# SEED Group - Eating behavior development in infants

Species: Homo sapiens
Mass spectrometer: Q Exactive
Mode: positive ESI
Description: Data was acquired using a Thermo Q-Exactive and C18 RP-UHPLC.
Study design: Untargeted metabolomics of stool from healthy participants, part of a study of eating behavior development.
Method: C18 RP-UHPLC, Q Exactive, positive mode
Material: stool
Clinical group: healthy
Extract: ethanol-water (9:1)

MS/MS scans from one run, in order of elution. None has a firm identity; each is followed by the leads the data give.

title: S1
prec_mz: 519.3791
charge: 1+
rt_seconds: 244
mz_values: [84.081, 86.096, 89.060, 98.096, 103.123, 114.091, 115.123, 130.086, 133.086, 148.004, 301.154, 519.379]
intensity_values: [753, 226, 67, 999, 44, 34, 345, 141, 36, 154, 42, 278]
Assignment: Best ion formula, uncertain: C30H51N2O5+. A better scan would help confirm this. Estimated probability 0.75.
Peak formulas, by exact mass: 84.081 = C5H10N+; 86.096 = C5H12N+; 98.096 = C6H12N+; 103.123 = C5H15N2+; 115.123 = C6H15N2+; 130.086 = C6H12NO2+; 519.379 = C30H51N2O5+ (precursor)

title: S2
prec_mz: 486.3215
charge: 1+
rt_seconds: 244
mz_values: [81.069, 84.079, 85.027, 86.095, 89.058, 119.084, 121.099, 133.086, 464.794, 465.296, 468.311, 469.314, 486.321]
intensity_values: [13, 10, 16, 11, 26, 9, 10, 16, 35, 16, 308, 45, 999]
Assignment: The ion is C29H44NO5+. A better scan would help confirm this. Estimated probability 0.92.
Peak formulas, by exact mass: 468.311 = C29H42NO4+ (loss of H2O); 486.321 = C29H44NO5+ (precursor)

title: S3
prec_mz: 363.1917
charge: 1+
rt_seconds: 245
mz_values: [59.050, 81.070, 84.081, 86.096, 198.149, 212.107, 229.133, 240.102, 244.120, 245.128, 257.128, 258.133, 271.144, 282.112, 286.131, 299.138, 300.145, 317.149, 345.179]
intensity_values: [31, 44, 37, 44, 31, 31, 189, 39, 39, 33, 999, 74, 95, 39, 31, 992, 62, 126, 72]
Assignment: Best ion formula, uncertain: C19H27N2O5+. A better scan would help confirm this. Estimated probability 0.61.
Peak formulas, by exact mass: 81.070 = C6H9+; 86.096 = C5H12N+; 229.133 = C14H17N2O+; 257.128 = C15H17N2O2+; 271.144 = C16H19N2O2+ (loss of C3H8O3); 299.138 = C17H19N2O3+ (loss of C2H8O2); 317.149 = C17H21N2O4+ (loss of C2H6O)

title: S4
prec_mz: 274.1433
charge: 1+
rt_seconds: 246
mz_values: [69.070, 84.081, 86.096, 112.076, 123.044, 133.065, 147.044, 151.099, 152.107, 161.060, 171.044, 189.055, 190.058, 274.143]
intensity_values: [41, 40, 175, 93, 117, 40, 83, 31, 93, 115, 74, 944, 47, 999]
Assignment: Tentatively O=C(C=CC=Cc1ccc(O)c(O)c1)N1CCCCC1 (C16H19NO3, [M+H]+). Class: Piperidines. Estimated probability 0.66.
Structure candidates for C16H19NO3 [M+H]+, most likely first: O=C(C=CC=Cc1ccc(O)c(O)c1)N1CCCCC1: 66%; other: 34%
Peak formulas, by exact mass: 69.070 = C5H9+; 84.081 = C5H10N+; 86.096 = C5H12N+; 112.076 = C6H10NO+; 123.044 = C7H7O2+; 133.065 = C9H9O+; 147.044 = C9H7O2+; 152.107 = C9H14NO+; 161.060 = C10H9O2+; 171.044 = C11H7O2+; 189.055 = C11H9O3+ (loss of C5H11N); 274.143 = C16H20NO3+ (precursor)

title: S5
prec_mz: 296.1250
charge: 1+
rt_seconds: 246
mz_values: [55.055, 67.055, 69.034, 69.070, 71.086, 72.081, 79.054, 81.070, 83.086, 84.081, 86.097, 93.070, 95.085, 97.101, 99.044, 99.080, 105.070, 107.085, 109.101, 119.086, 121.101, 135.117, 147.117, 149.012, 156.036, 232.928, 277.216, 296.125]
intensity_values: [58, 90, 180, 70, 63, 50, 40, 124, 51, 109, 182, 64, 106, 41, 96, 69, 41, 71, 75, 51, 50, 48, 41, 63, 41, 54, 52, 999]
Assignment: Best ion formula, uncertain: C16H19NNaO3+. Another ion of the same compound would help confirm this. Estimated probability 0.73.
Peak formulas, by exact mass: 55.055 = C4H7+; 67.055 = C5H7+; 69.034 = C4H5O+; 69.070 = C5H9+; 71.086 = C5H11+; 72.081 = C4H10N+; 79.054 = C6H7+; 81.070 = C6H9+; 83.086 = C6H11+; 84.081 = C5H10N+; 86.097 = C5H12N+; 93.070 = C7H9+; 95.085 = C7H11+; 97.101 = C7H13+; 99.044 = C5H7O2+; 99.080 = C6H11O+; 105.070 = C8H9+; 107.085 = C8H11+; 109.101 = C8H13+; 119.086 = C9H11+; 121.101 = C9H13+; 135.117 = C10H15+; 147.117 = C11H15+; 296.125 = C16H19NNaO3+ (precursor)

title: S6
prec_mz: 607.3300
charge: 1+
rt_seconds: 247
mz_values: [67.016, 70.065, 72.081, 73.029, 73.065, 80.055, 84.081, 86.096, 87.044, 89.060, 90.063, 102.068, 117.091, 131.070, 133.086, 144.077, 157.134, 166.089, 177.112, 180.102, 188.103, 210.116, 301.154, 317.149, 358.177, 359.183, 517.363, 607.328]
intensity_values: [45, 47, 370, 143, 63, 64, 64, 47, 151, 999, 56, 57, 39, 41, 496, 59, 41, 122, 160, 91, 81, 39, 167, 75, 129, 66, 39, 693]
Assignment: By mass alone: 144.077 C5H10N3O2+, 133.086 C6H13O3+, 89.060 C4H9O2+, 87.044 C4H7O2+, 84.081 C5H10N+, 73.065 C4H9O+, 73.029 C3H5O2+, 72.081 C4H10N+. Possible markers: 133.086 (polyethylene glycol unit), 89.060 (polyethylene glycol unit). No confident formula. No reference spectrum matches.

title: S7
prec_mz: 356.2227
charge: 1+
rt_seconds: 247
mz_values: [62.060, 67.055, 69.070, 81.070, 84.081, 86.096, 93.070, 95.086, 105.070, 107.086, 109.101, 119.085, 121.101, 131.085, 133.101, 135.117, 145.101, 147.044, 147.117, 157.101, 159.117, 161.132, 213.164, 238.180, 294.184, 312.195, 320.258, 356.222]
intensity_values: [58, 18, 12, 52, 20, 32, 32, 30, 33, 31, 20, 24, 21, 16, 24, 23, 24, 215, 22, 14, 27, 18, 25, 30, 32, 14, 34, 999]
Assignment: Best ion formula, uncertain: C22H30NO3+. The call may need more than this one scan. Estimated probability 0.66.
Peak formulas, by exact mass: 62.060 = C2H8NO+; 67.055 = C5H7+; 69.070 = C5H9+; 81.070 = C6H9+; 84.081 = C5H10N+; 86.096 = C5H12N+; 93.070 = C7H9+; 95.086 = C7H11+; 105.070 = C8H9+; 107.086 = C8H11+; 109.101 = C8H13+; 119.085 = C9H11+; 121.101 = C9H13+; 131.085 = C10H11+; 133.101 = C10H13+; 135.117 = C10H15+; 145.101 = C11H13+; 147.044 = C9H7O2+; 147.117 = C11H15+; 157.101 = C12H13+; 159.117 = C12H15+; 161.132 = C12H17+; 213.164 = C16H21+; 238.180 = C14H24NO2+; 294.184 = C20H24NO+ (loss of C2H6O2); 312.195 = C20H26NO2+ (loss of C2H4O); 356.222 = C22H30NO3+ (precursor)

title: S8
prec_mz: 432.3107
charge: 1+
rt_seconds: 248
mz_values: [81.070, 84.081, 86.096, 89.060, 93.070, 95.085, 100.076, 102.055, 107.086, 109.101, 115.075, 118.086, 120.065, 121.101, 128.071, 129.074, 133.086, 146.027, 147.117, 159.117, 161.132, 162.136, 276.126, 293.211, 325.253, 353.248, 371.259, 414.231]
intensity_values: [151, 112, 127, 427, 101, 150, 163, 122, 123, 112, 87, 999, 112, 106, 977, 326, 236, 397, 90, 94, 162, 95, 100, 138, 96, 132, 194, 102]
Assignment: Best ion formula, uncertain: C26H42NO4+. Estimated probability 0.69.
Peak formulas, by exact mass: 81.070 = C6H9+; 84.081 = C5H10N+; 86.096 = C5H12N+; 93.070 = C7H9+; 95.085 = C7H11+; 100.076 = C5H10NO+; 102.055 = C4H8NO2+; 107.086 = C8H11+; 109.101 = C8H13+; 115.075 = C6H11O2+; 118.086 = C5H12NO2+; 120.065 = C4H10NO3+; 121.101 = C9H13+; 128.071 = C6H10NO2+; 147.117 = C11H15+; 159.117 = C12H15+; 161.132 = C12H17+; 293.211 = C18H29O3+; 325.253 = C23H33O+; 353.248 = C24H33O2+ (loss of C2H9NO2); 371.259 = C24H35O3+ (loss of C2H7NO)

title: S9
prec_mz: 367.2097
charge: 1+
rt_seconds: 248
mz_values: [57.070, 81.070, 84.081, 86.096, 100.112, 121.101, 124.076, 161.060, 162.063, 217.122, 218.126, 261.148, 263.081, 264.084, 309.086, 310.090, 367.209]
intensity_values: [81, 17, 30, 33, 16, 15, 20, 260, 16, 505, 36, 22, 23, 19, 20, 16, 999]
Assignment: Best ion formula, uncertain: C20H31O6+. A better scan would help confirm this. Estimated probability 0.65.
Peak formulas, by exact mass: 57.070 = C4H9+; 161.060 = C10H9O2+; 217.122 = C14H17O2+; 261.148 = C16H21O3+; 367.209 = C20H31O6+ (precursor)

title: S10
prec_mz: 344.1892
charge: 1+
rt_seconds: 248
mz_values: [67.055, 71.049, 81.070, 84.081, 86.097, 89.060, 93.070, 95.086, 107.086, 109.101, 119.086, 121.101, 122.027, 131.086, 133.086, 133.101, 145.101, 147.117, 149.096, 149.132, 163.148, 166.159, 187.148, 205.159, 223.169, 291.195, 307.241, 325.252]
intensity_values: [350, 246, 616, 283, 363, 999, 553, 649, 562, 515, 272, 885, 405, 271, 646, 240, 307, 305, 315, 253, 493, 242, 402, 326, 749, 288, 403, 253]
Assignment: Best ion formula, uncertain: C17H30NO4S+. Estimated probability 0.76.
Peak formulas, by exact mass: 67.055 = C5H7+; 71.049 = C4H7O+; 81.070 = C6H9+; 84.081 = C5H10N+; 86.097 = C5H12N+; 93.070 = C7H9+; 95.086 = C7H11+; 107.086 = C8H11+; 109.101 = C8H13+; 119.086 = C9H11+; 121.101 = C9H13+; 122.027 = C3H8NO2S+; 131.086 = C10H11+; 133.101 = C10H13+; 145.101 = C11H13+; 147.117 = C11H15+; 149.096 = C10H13O+; 149.132 = C11H17+; 163.148 = C12H19+; 166.159 = C11H20N+; 187.148 = C14H19+; 205.159 = C14H21O+; 223.169 = C14H23O2+

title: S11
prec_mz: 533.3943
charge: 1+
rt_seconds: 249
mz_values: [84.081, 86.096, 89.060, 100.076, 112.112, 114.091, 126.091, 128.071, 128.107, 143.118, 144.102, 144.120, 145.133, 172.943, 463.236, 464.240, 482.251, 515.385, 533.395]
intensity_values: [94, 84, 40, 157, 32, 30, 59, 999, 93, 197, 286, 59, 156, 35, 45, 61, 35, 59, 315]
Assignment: Best ion formula, uncertain: C31H53N2O5+. Estimated probability 0.84.
Structure candidates for C31H52N2O5 [M+H]+, most likely first: Sannastatin, CNC1C(O)CC(OC2CC=C(C)CC(C)(O)C(C)C=CCCC(C)CNC(=O)C=CC=CC2C)OC1C: 39%; other: 61%
Peak formulas, by exact mass: 84.081 = C5H10N+; 86.096 = C5H12N+; 100.076 = C5H10NO+; 126.091 = C7H12NO+; 128.071 = C6H10NO2+; 128.107 = C7H14NO+; 143.118 = C7H15N2O+; 144.102 = C7H14NO2+; 145.133 = C7H17N2O+; 515.385 = C31H51N2O4+ (loss of H2O); 533.395 = C31H53N2O5+ (precursor)

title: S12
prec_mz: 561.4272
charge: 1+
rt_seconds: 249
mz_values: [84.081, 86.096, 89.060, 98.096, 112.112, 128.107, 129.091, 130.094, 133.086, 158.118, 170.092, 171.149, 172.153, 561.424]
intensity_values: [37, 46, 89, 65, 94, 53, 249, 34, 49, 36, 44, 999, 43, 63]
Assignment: By mass alone: 171.149 C9H19N2O+, 129.091 C7H13O2+, 128.107 C7H14NO+, 112.112 C7H14N+, 98.096 C6H12N+, 89.060 C4H9O2+. Ranked ion formulas (unconfirmed): C33H57N2O5+ (score 0.18, explains 84%). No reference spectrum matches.

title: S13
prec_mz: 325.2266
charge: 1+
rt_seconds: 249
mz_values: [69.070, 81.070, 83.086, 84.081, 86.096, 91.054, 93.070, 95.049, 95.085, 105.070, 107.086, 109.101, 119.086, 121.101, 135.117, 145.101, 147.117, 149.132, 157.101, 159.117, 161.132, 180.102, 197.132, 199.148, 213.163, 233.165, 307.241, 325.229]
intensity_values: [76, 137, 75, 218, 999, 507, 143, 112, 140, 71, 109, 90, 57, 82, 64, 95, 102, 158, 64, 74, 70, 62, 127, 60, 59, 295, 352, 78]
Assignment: Best ion formula, uncertain: C21H29N2O+. Class: Carboxylic acids and derivatives. Estimated probability 0.88.
Peak formulas, by exact mass: 69.070 = C5H9+; 81.070 = C6H9+; 83.086 = C6H11+; 84.081 = C5H10N+; 86.096 = C5H12N+; 91.054 = C7H7+; 93.070 = C7H9+; 95.049 = C6H7O+; 95.085 = C7H11+; 105.070 = C8H9+; 107.086 = C8H11+; 109.101 = C8H13+; 119.086 = C9H11+; 121.101 = C9H13+; 135.117 = C10H15+; 145.101 = C11H13+; 147.117 = C11H15+; 149.132 = C11H17+; 157.101 = C12H13+; 159.117 = C12H15+; 161.132 = C12H17+; 197.132 = C15H17+; 199.148 = C15H19+; 213.163 = C16H21+; 233.165 = C14H21N2O+ (loss of C7H8); 325.229 = C21H29N2O+ (precursor)

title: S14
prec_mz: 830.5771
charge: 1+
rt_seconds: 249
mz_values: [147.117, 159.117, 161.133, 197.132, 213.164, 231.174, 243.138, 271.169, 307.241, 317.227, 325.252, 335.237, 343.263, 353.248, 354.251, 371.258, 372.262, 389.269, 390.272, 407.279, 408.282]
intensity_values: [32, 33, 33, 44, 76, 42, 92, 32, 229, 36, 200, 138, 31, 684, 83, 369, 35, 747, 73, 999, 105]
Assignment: [2M+NH4]+ of C24H38O5, probably 3-alpha-7-beta-12-keto, CC(CCC(=O)O)C1CCC2C3C(O)CC4CC(O)CCC4(C)C3CC(=O)C12C. Class: Steroids and steroid derivatives. Another ion of the same compound would help confirm this. Estimated probability 0.70.
Peak formulas, by exact mass: 197.132 = C15H17+; 213.164 = C16H21+; 231.174 = C16H23O+; 243.138 = C16H19O2+; 307.241 = C23H31+; 325.252 = C23H33O+; 335.237 = C24H31O+; 353.248 = C24H33O2+; 371.258 = C24H35O3+; 389.269 = C24H37O4+; 407.279 = C24H39O5+

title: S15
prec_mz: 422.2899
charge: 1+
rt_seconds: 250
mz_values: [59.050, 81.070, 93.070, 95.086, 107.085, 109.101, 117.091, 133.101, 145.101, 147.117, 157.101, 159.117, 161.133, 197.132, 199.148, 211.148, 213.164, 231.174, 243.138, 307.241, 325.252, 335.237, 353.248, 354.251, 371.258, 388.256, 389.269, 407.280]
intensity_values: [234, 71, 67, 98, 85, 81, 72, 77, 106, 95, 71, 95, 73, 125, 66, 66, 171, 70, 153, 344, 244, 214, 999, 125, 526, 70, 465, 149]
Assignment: Best ion formula, uncertain: C24H40NO5+. A better scan would help confirm this.

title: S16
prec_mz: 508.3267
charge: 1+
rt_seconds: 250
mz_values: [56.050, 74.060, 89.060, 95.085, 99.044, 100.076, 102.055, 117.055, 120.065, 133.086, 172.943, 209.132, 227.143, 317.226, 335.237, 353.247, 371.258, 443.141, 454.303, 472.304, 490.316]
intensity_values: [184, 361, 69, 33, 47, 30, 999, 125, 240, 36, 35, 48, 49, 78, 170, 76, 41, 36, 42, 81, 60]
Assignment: Ion C28H46NO7+, likely [M+H]+ of C28H45NO7; structure open. Class: Steroids and steroid derivatives. Estimated probability 0.89.
Peak formulas, by exact mass: 56.050 = C3H6N+; 74.060 = C3H8NO+; 99.044 = C5H7O2+; 102.055 = C4H8NO2+; 117.055 = C5H9O3+; 120.065 = C4H10NO3+; 209.132 = C16H17+; 227.143 = C16H19O+; 371.258 = C24H35O3+; 472.304 = C28H42NO5+ (loss of 2 H2O); 490.316 = C28H44NO6+ (loss of H2O)

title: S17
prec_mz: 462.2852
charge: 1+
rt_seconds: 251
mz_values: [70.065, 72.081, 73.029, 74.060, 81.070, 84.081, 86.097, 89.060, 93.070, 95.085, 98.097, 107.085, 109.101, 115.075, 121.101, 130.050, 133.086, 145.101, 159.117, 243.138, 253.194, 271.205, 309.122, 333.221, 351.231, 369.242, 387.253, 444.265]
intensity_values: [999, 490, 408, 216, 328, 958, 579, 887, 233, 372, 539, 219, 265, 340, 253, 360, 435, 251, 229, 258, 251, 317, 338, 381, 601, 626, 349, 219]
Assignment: Mass differences fit C2H5NO2 to 387.253. Ranked ion formulas (unconfirmed): C26H40NO6+ (score 0.86, explains 96%). Under C26H40NO6+: peaks explained: 387.253 C24H35O4+, 369.242 C24H33O3+, 351.231 C24H31O2+, 333.221 C24H29O+, 271.205 C19H27O+, 253.194 C19H25+, 243.138 C16H19O2+, 159.117 C12H15+, 145.101 C11H13+, 130.050 C5H8NO3+, 121.101 C9H13+, 115.075 C6H11O2+, 109.101 C8H13+, 107.085 C8H11+, 98.097 C6H12N+, 95.085 C7H11+, 93.070 C7H9+, 86.097 C5H12N+, 84.081 C5H10N+, 81.070 C6H9+, 74.060 C3H8NO+, 73.029 C3H5O2+, 72.081 C4H10N+, 70.065 C4H8N+. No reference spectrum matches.

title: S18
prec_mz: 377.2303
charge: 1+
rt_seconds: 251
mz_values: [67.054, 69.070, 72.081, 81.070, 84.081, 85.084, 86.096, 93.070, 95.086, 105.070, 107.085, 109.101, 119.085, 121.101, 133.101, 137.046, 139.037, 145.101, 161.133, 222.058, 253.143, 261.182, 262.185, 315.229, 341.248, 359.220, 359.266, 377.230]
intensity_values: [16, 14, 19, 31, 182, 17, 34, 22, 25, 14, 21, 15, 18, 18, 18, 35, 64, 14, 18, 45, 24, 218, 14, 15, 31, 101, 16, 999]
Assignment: Mass differences fit H2O to 359.220. By mass alone: 161.133 C12H17+, 145.101 C11H13+, 137.046 C5H5N4O+, 133.101 C10H13+, 121.101 C9H13+, 119.085 C9H11+, 109.101 C8H13+, 107.085 C8H11+, 105.070 C8H9+, 95.086 C7H11+, 93.070 C7H9+, 86.096 C5H12N+, 84.081 C5H10N+, 81.070 C6H9+, 72.081 C4H10N+, 69.070 C5H9+, 67.054 C5H7+. Possible markers: 86.096 (leucine or isoleucine immonium), 84.081 (lysine or pipecolate immonium). Ranked ion formulas (unconfirmed): C18H29N6O3+ (score 0.22, explains 84%). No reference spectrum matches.

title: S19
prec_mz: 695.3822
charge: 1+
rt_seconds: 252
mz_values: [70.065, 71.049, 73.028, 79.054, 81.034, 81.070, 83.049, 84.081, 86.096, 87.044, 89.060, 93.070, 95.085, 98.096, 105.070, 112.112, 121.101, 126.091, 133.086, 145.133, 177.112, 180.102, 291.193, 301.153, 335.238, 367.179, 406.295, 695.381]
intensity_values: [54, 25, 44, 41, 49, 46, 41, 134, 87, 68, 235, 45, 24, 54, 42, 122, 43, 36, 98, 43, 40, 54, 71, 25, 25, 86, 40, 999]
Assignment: By mass alone: 145.133 C7H17N2O+, 133.086 C6H13O3+, 126.091 C7H12NO+, 121.101 C9H13+, 112.112 C7H14N+, 105.070 C8H9+, 98.096 C6H12N+, 95.085 C7H11+, 93.070 C7H9+, 89.060 C4H9O2+, 87.044 C4H7O2+, 86.096 C5H12N+, 84.081 C5H10N+, 83.049 C5H7O+, 81.070 C6H9+, 81.034 C5H5O+, 79.054 C6H7+, 73.028 C3H5O2+, 71.049 C4H7O+, 70.065 C4H8N+. Possible markers: 133.086 (polyethylene glycol unit), 89.060 (polyethylene glycol unit), 86.096 (leucine or isoleucine immonium). No confident formula. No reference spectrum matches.
